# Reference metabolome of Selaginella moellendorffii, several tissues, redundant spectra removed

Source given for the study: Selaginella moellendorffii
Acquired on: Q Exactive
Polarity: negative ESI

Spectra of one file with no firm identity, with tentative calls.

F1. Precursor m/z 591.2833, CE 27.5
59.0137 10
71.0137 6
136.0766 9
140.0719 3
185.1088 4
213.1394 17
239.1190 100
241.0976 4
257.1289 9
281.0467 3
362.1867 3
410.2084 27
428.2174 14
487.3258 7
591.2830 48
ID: Fragments with one fitting formula: 71.0137 C3H3O2-, 59.0137 C2H3O2-. No confident formula. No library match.

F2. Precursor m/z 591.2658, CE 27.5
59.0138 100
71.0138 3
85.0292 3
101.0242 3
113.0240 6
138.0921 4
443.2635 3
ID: Tentative composition C27H43O14-.
Fragment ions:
- 113.0240: C5H5O3-
- 59.0138: C2H3O2-

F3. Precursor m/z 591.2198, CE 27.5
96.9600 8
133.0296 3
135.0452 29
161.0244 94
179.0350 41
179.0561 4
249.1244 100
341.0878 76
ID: Tentative composition C28H35N2O12-.
Fragment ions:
- 341.0878: C15H17O9-
- 249.1244: C13H17N2O3-
- 179.0350: C9H7O4-
- 161.0244: C9H5O3-
- 135.0452: C8H7O2-

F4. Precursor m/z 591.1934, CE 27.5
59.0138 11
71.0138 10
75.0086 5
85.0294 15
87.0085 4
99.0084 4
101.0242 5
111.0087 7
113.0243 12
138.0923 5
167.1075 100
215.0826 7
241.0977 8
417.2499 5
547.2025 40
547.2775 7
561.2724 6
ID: Tentative composition C25H35O16-.
Fragment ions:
- 547.2025: C24H35O14- (loss of CO2)
- 167.1075: C10H15O2-
- 113.0243: C5H5O3-
- 111.0087: C5H3O3-
- 101.0242: C4H5O3-
- 87.0085: C3H3O3-
- 85.0294: C4H5O2-
- 75.0086: C2H3O3-
- 71.0138: C3H3O2-
- 59.0138: C2H3O2-

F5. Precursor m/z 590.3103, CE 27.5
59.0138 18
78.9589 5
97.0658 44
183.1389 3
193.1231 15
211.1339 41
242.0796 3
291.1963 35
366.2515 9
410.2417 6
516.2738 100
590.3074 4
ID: Ranked ion formulas (unconfirmed): C28H49NO10P- (79% of fragment height). Top candidate: [M-H]- of C28H50NO10P. If C28H49NO10P-: assigned ions: 516.2738 C25H43NO8P-, 366.2515 C17H36NO7-, 291.1963 C18H27O3-, 211.1339 C12H19O3-, 193.1231 C12H17O2-, 97.0658 C6H9O-, 78.9589 O3P-, 59.0138 C2H3O2-. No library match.

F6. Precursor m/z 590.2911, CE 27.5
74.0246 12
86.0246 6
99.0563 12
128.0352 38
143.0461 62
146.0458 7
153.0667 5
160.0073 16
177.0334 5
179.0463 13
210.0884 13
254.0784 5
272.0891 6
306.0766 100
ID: Fragments with one fitting formula: 143.0461 C5H7N2O3-, 128.0352 C5H6NO3-, 99.0563 C4H7N2O-, 86.0246 C3H4NO2-, 74.0246 C2H4NO2-. No confident formula. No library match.

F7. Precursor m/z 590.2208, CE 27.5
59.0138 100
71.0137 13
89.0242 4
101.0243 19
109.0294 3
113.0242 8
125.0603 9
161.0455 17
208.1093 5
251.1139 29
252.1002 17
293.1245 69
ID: Ranked ion formulas (unconfirmed): C24H36N3O14- (83% of fragment height). If C24H36N3O14-: assigned ions: 293.1245 C12H21O8-, 252.1002 C11H14N3O4-, 251.1139 C10H19O7-, 208.1093 C10H14N3O2-, 161.0455 C6H9O5-, 125.0603 C7H9O2-, 113.0242 C5H5O3-, 101.0243 C4H5O3-, 71.0137 C3H3O2-, 59.0138 C2H3O2-. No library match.

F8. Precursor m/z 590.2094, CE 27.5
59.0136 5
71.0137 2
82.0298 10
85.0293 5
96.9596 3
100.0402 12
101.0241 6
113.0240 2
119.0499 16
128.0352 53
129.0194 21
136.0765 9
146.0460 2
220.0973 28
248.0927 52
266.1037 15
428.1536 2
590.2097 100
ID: Losses from the precursor: C12H20O10 to 266.1037. Fragments with one fitting formula: 129.0194 C5H5O4-, 128.0352 C5H6NO3-, 101.0241 C4H5O3-, 100.0402 C4H6NO2-, 85.0293 C4H5O2-, 82.0298 C4H4NO-, 59.0136 C2H3O2-. No confident formula. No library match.

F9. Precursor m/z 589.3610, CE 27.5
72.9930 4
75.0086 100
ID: Fragments with one fitting formula: 75.0086 C2H3O3-. Ranked ion formulas (unconfirmed): C31H49N4O7- (100% of fragment height); C30H53O11- (93% of fragment height). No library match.

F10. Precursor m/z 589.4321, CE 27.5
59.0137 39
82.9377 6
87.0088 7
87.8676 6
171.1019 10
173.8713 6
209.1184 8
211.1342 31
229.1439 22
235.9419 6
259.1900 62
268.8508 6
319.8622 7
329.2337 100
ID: Fragments with one fitting formula: 87.0088 C3H3O3-, 59.0137 C2H3O2-. No confident formula. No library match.

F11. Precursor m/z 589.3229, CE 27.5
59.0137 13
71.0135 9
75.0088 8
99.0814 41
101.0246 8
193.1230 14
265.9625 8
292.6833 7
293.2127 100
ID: Tentative composition C29H49O12-.
Fragment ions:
- 293.2127: C18H29O3-
- 193.1230: C12H17O2-
- 101.0246: C4H5O3-
- 99.0814: C6H11O-
- 75.0088: C2H3O3-
- 71.0135: C3H3O2-
- 59.0137: C2H3O2-

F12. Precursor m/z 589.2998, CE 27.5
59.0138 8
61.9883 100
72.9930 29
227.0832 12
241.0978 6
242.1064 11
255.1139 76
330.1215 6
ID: Fragments with one fitting formula: 72.9930 C2HO3-, 59.0138 C2H3O2-. No confident formula. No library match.

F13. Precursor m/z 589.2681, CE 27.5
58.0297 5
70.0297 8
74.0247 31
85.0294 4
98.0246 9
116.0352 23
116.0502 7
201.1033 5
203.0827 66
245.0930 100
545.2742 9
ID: Fragments with one fitting formula: 116.0352 C4H6NO3-, 98.0246 C4H4NO2-, 74.0247 C2H4NO2-, 70.0297 C3H4NO-, 58.0297 C2H4NO-. No confident formula. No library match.

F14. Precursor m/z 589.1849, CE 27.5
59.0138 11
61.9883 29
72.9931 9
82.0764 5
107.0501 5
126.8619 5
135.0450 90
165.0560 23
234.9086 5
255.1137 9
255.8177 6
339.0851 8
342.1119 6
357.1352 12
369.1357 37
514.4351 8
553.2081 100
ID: Losses from the precursor: HCl to 553.2081. Fragments with one fitting formula: 107.0501 C7H7O-, 72.9931 C2HO3-, 59.0138 C2H3O2-. No confident formula. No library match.

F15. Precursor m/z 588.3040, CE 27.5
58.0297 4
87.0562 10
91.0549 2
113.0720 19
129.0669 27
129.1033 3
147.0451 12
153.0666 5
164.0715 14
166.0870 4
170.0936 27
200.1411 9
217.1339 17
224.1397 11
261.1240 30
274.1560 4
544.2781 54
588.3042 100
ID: Fragments with one fitting formula: 170.0936 C7H12N3O2-, 129.1033 C6H13N2O-, 129.0669 C5H9N2O2-, 113.0720 C5H9N2O-, 87.0562 C3H7N2O-, 58.0297 C2H4NO-. No confident formula. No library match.

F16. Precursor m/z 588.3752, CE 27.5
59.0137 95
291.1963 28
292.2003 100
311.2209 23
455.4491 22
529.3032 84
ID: Losses from the precursor: C3H9N to 529.3032. Fragments with one fitting formula: 59.0137 C2H3O2-. No confident formula. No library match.

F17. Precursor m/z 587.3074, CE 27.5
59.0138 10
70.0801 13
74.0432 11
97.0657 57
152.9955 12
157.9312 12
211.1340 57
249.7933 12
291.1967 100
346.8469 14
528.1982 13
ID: Tentative composition C29H47O12-.
Fragment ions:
- 291.1967: C18H27O3-
- 211.1340: C12H19O3-
- 97.0657: C6H9O-
- 59.0138: C2H3O2-

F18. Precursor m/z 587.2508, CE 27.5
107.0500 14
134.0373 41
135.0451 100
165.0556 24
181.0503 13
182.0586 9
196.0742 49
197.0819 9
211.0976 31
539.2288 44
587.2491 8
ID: Tentative composition C31H39O11-.
Fragment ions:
- 587.2491: precursor
- 539.2288: C30H35O9- (loss of CH4O2)
- 211.0976: C11H15O4-
- 197.0819: C10H13O4-
- 196.0742: C10H12O4-•
- 181.0503: C9H9O4-
- 165.0556: C9H9O3-
- 135.0451: C8H7O2-
- 134.0373: C8H6O2-•
- 107.0500: C7H7O-

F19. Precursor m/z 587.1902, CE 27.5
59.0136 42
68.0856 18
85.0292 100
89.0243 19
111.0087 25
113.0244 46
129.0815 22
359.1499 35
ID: Tentative composition C27H36ClO12-.
Fragment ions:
- 359.1499: C20H23O6-
- 113.0244: C5H5O3-
- 111.0087: C5H3O3-
- 89.0243: C3H5O3-
- 85.0292: C4H5O2-
- 59.0136: C2H3O2-

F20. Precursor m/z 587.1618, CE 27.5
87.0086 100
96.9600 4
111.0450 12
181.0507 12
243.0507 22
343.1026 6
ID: Tentative composition C25H31O16-.
Fragment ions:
- 243.0507: C10H11O7-
- 181.0507: C9H9O4-
- 111.0450: C6H7O2-
- 87.0086: C3H3O3-

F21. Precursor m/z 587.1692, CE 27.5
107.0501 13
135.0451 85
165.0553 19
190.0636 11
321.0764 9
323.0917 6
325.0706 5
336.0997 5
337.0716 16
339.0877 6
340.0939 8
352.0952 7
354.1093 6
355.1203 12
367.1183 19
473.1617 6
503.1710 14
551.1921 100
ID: Losses from the precursor: HCl to 551.1921. Fragments with one fitting formula: 107.0501 C7H7O-. No confident formula. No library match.

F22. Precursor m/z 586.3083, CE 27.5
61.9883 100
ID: Ranked ion formulas (unconfirmed): C25H48NO14- (74% of fragment height). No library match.

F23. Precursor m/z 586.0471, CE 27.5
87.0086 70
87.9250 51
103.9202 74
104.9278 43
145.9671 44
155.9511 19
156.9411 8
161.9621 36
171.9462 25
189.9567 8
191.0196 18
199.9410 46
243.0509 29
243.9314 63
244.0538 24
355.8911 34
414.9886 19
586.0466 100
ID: Likely inorganic or metal-containing ion.

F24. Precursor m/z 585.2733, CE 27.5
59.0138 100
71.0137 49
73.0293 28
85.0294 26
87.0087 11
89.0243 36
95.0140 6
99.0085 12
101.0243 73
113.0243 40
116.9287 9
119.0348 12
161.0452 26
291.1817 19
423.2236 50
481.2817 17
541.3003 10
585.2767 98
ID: Fragments with one fitting formula: 113.0243 C5H5O3-, 101.0243 C4H5O3-, 99.0085 C4H3O3-, 95.0140 C5H3O2-, 89.0243 C3H5O3-, 87.0087 C3H3O3-, 85.0294 C4H5O2-, 73.0293 C3H5O2-, 71.0137 C3H3O2-, 59.0138 C2H3O2-. No confident formula. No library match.

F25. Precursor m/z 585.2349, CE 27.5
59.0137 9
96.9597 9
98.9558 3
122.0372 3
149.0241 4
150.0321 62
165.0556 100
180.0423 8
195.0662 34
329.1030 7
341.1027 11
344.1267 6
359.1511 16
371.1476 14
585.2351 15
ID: Tentatively COc1cc(C(O)C(CO)Oc2c(OC)cc(C3Oc4c(OC)cc(CCCO)cc4C3CO)cc2OC)ccc1O or a related isomer (C31H38O11, [M-H]-).
Possible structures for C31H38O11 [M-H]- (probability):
- COc1cc(C(O)C(CO)Oc2c(OC)cc(C3Oc4c(OC)cc(CCCO)cc4C3CO)cc2OC)ccc1O, p=0.28
- not listed, p=0.72
Fragment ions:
- 585.2351: precursor
- 359.1511: C20H23O6-
- 341.1027: C19H17O6-
- 329.1030: C18H17O6-
- 195.0662: C10H11O4-
- 165.0556: C9H9O3-
- 150.0321: C8H6O3-•
- 59.0137: C2H3O2-
